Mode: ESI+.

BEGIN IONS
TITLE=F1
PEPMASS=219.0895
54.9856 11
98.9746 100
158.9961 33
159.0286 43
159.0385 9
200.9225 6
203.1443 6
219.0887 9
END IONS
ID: Reads as metal adduct ion. It comes off at 8.0 min.

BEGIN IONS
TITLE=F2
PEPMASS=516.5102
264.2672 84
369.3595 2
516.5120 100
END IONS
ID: Tentative composition C35H66NO+. Another ion of the same compound would help confirm this. It comes off at 7.1 min.
Assigned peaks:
264.2672 = C18H34N+
516.5120 = precursor

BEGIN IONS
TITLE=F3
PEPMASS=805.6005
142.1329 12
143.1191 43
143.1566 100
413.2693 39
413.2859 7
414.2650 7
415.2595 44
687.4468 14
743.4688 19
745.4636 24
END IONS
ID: Small ions: 143.1191 C7H15N2O+, 142.1329 C7H16N3+. It comes off at 7.7 min.

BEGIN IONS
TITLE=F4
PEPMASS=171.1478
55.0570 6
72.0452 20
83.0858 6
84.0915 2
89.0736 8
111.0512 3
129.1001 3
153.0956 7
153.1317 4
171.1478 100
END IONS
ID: C9H19N2O+; most likely C9H18N2O as [M+H]+. No structure assigned. It comes off at 6.2 min.

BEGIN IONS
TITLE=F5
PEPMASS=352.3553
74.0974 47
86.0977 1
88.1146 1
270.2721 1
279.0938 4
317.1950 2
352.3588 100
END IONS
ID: Tentative formulas, best first: C23H46NO+ 0.63. Top candidate: [M+H]+ of C23H45NO. Small ions: 74.0974 C4H12N+. It comes off at 6.7 min.

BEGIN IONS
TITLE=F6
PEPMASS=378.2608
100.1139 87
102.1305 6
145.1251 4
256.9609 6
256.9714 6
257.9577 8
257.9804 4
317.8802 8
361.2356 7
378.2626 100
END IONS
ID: Tentative composition C22H36NO4+. This scan alone may not settle the call. It comes off at 7.0 min.

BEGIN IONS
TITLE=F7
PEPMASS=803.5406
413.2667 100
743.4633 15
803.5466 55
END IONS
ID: Tentative composition C48H76NaO8+. Likely class: Steroids and steroid derivatives. It comes off at 9.9 min.

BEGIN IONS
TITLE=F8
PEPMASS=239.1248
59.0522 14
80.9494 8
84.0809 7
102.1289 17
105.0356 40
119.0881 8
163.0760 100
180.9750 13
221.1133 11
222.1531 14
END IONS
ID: Tentative composition C11H20NaO4+. It comes off at 11.4 min.

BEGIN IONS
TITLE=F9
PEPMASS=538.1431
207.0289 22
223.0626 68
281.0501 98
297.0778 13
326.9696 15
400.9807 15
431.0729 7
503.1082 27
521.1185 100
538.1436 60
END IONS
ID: Reads as siloxane background ion. It comes off at 4.7 min.

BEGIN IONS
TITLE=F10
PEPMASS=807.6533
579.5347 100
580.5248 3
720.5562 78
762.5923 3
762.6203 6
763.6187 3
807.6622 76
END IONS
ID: Likely the lipid HexCer 42:3;O3 (C48H89NO9, [M+H-H2O]+). The selected precursor is its M+1 isotope peak. It comes off at 7.4 min.

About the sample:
Source: Mus musculus
Material: lipid standards
Run type: standard
Strain: C57BL/6
Title: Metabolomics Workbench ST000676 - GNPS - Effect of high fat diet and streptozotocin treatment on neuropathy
